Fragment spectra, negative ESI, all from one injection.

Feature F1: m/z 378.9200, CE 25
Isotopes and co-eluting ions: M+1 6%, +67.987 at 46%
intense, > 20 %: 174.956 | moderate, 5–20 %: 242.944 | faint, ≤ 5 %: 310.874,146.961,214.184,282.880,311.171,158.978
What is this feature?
Likely inorganic or metal-containing ion. Estimated probability 0.80. Retention time: 2.3 min.

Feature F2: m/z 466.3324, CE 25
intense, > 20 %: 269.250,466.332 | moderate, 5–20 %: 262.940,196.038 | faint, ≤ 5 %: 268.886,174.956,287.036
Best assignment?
Tentative formulas, best first: C23H49NO6P- (58% of fragment height). Top candidate: [M-H]- of C23H50NO6P. If C23H49NO6P-: fragments: 269.250 C17H33O2-, 196.038 C5H11NO5P-. The spectrum may be mixed. Retention time: 2.4 min.

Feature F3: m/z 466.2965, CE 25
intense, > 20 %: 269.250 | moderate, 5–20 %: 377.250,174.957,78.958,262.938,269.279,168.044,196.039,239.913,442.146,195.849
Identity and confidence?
Unknown. The spectrum may be mixed. Retention time: 2.3 min.

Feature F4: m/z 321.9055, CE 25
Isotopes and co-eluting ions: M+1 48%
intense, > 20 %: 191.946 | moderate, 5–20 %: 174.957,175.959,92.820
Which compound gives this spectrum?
Likely inorganic or metal-containing ion. Estimated probability 0.80. Retention time: 2.5 min.

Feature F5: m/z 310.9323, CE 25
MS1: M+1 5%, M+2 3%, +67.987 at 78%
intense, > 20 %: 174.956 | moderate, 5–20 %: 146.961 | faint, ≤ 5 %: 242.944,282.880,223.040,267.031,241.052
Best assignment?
Likely inorganic or metal-containing ion. Estimated probability 0.80. Retention time: 2.3 min.

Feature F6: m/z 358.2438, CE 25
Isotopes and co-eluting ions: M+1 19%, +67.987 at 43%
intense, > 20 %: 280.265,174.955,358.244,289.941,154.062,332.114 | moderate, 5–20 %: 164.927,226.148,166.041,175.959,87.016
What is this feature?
Likely formula C19H37NO3S ([M-H]-, ion C19H36NO3S-). Retention time: 2.5 min.

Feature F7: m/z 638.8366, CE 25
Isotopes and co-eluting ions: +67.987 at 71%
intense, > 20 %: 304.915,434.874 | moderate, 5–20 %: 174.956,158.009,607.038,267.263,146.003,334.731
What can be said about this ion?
Likely inorganic or metal-containing ion. Estimated probability 0.80. Retention time: 2.5 min.

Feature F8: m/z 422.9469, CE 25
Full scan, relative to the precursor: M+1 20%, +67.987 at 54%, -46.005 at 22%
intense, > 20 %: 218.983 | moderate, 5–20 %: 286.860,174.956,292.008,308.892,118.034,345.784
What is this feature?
Likely inorganic or metal-containing ion. Estimated probability 0.80. Retention time: 2.4 min.

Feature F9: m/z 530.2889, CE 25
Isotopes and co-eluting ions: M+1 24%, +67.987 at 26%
intense, > 20 %: 462.301 [C23H45NO6P- (loss of CHNaO2)] | moderate, 5–20 %: 196.038,174.956,216.907 | faint, ≤ 5 %: 242.942,333.281 [C22H37O2-],78.958,265.255,262.258,146.906
Which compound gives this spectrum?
Likely the lipid LPE O-18:2 (C23H46NO6P, [M-H+HCOONa]-). Another ion of the same compound would help confirm this. Estimated probability 0.72. Retention time: 2.4 min.

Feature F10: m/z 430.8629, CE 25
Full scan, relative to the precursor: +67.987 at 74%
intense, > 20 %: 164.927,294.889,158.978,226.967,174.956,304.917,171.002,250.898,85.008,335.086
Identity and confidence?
Likely inorganic or metal-containing ion. Estimated probability 0.80. Retention time: 2.4 min.

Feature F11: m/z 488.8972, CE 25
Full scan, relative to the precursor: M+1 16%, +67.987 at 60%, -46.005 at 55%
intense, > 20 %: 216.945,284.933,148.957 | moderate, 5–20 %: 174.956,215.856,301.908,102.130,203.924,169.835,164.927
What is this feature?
Likely inorganic or metal-containing ion. Estimated probability 0.80. Retention time: 2.5 min.

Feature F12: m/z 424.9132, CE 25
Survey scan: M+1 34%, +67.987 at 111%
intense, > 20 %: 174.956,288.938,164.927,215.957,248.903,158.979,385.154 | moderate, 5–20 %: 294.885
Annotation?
Likely inorganic or metal-containing ion. Estimated probability 0.80. Retention time: 2.5 min.

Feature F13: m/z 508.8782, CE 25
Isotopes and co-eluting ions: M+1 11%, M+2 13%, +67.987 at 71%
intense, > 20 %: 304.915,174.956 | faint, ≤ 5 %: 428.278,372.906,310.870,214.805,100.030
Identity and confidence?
Likely inorganic or metal-containing ion. Estimated probability 0.80. Retention time: 2.3 min.

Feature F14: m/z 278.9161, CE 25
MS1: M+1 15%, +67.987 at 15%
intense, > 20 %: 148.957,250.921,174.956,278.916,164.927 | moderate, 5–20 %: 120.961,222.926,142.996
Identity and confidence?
Likely inorganic or metal-containing ion. Estimated probability 0.80. Retention time: 2.4 min.

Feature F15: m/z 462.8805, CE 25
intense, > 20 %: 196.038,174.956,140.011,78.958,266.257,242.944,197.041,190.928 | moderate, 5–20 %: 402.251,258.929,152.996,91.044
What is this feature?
Likely inorganic or metal-containing ion. This scan alone may not settle the call. Estimated probability 0.78. The spectrum may be mixed. Retention time: 2.3 min.

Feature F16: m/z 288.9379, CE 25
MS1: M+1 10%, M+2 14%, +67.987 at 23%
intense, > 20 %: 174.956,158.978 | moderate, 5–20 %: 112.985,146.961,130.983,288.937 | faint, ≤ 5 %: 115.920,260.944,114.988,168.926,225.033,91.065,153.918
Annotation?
Likely inorganic or metal-containing ion. Estimated probability 0.80. Retention time: 2.3 min.

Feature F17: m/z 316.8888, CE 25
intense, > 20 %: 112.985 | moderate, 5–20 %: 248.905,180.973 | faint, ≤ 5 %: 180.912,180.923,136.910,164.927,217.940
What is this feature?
Likely inorganic or metal-containing ion. Estimated probability 0.80. The spectrum may be mixed. Retention time: 2.4 min.

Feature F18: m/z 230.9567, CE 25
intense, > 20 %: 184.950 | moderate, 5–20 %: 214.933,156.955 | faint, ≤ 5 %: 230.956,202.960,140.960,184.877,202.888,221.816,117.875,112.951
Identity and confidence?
Likely inorganic or metal-containing ion. Estimated probability 0.80. Retention time: 2.4 min.

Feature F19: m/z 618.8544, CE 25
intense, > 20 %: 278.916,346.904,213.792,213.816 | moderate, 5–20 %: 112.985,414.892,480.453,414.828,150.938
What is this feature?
Likely inorganic or metal-containing ion. Estimated probability 0.80. Retention time: 2.3 min.

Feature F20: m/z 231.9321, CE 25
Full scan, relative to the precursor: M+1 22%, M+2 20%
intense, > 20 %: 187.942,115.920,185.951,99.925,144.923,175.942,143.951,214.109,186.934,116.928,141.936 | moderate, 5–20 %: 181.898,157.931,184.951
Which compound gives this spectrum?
Likely inorganic or metal-containing ion. Estimated probability 0.80. Retention time: 2.3 min.

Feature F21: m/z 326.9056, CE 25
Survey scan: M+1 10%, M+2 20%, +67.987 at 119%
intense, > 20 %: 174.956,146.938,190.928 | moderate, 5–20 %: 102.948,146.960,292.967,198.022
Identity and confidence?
Likely inorganic or metal-containing ion. Estimated probability 0.80. Retention time: 2.5 min.

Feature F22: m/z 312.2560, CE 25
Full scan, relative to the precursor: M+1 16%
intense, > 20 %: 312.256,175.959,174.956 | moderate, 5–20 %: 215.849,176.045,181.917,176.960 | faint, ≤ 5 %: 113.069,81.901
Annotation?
Tentative composition C18H34NO3-. Retention time: 2.3 min.

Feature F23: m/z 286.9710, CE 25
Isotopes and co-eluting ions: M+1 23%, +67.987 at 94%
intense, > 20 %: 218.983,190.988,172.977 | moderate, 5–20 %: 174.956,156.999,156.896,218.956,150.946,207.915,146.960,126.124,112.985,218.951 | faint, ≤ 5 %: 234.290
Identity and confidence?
Likely inorganic or metal-containing ion. Estimated probability 0.80. Retention time: 2.3 min.

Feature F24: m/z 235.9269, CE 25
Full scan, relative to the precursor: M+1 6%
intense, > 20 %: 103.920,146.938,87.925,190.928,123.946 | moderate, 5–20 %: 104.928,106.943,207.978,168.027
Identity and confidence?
Likely inorganic or metal-containing ion. Estimated probability 0.80. Retention time: 2.4 min.

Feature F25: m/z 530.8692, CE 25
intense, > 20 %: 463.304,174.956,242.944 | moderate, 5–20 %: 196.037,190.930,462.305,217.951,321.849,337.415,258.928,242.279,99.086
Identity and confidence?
Likely inorganic or metal-containing ion. Estimated probability 0.80. The spectrum may be mixed. Retention time: 2.3 min.

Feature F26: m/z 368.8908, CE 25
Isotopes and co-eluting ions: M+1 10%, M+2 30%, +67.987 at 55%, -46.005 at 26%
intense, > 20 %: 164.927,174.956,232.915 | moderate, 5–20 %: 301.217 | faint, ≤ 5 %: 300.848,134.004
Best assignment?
Likely inorganic or metal-containing ion. Estimated probability 0.80. Retention time: 2.4 min.

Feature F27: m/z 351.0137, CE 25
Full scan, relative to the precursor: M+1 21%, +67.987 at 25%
intense, > 20 %: 333.003,307.024 [C15H8NaO6- (loss of CO2)],146.961,214.949,174.956,351.012 [precursor],263.034 [C14H8NaO4- (loss of C2O4)] | moderate, 5–20 %: 267.031,183.153,183.118
Annotation?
Likely formula C16H10O8 ([M+Na-2H]-, ion C16H8NaO8-). Likely class: Carboxylic acids and derivatives. Another ion of the same compound would help confirm this. Estimated probability 0.89. Retention time: 2.4 min.

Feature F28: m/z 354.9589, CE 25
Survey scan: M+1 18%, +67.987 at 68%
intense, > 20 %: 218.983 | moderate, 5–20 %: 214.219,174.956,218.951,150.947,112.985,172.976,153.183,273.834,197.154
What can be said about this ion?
Likely inorganic or metal-containing ion. Estimated probability 0.80. Retention time: 2.5 min.

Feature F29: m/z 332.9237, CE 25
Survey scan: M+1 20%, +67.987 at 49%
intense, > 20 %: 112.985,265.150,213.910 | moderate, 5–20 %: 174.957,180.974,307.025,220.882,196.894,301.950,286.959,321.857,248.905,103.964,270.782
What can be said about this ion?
Likely inorganic or metal-containing ion. Estimated probability 0.80. Retention time: 2.5 min.

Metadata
Species: Homo sapiens
Acquired on: ABI Sciex 6600 TripleTOF
Material: Cultured cells
Strain: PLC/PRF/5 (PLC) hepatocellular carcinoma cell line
Genotype: wild type
Sample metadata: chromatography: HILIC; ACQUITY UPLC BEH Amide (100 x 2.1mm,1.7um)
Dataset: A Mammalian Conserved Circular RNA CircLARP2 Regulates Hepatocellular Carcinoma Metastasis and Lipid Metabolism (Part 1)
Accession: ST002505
